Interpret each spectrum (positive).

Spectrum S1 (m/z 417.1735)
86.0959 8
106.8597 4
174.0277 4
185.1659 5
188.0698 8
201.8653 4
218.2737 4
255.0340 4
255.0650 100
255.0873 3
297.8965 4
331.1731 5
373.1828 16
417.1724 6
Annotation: The ion is C17H30NaO10+. This scan alone may not settle the call. Much of the strong signal is not assigned to this ion. Elutes at 9.5 min.

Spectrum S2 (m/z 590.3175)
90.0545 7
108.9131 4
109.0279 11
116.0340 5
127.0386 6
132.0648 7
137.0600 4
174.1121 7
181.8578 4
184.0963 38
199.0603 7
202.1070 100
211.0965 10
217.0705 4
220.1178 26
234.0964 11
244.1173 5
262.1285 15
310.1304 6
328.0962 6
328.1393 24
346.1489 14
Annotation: By mass alone: 174.1121 C8H16NO3+, 132.0648 C5H10NO3+, 127.0386 C6H7O3+, 116.0340 C4H6NO3+, 109.0279 C6H5O2+, 90.0545 C3H8NO2+. Elutes at 9.5 min.

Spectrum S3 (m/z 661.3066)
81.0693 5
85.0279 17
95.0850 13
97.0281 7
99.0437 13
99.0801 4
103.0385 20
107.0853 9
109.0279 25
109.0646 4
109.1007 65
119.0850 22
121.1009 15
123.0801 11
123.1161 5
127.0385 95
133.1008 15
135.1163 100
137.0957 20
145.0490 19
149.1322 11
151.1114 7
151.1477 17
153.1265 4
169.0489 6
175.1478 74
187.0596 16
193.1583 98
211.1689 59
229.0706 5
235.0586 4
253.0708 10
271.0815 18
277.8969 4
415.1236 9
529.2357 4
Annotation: C31H49O15+; most likely C31H48O15 as [M+H]+. No structure assigned. (p = 0.81). Elutes at 9.5 min.
Annotated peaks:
  253.0708 C12H13O6+
  235.0586 C12H11O5+
  229.0706 C10H13O6+
  211.1689 C13H23O2+
  193.1583 C13H21O+
  187.0596 C8H11O5+
  175.1478 C13H19+
  169.0489 C8H9O4+
  151.1477 C11H19+
  151.1114 C10H15O+
  149.1322 C11H17+
  145.0490 C6H9O4+
  137.0957 C9H13O+
  135.1163 C10H15+
  133.1008 C10H13+
  127.0385 C6H7O3+
  123.1161 C9H15+
  123.0801 C8H11O+
  121.1009 C9H13+
  119.0850 C9H11+
  109.1007 C8H13+
  109.0646 C7H9O+
  109.0279 C6H5O2+
  107.0853 C8H11+
  103.0385 C4H7O3+
  99.0801 C6H11O+
  99.0437 C5H7O2+
  97.0281 C5H5O2+
  95.0850 C7H11+
  85.0279 C4H5O2+
  81.0693 C6H9+

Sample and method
Species: Sorghum bicolor
Mass spectrometer: Orbitrap Fusion
Sample metadata: method: HSS T3 reversed-phase LC, positive ESI, Orbitrap Fusion; material: root; strain: accession PI56
Data set: Sorghum Root Metabolomics
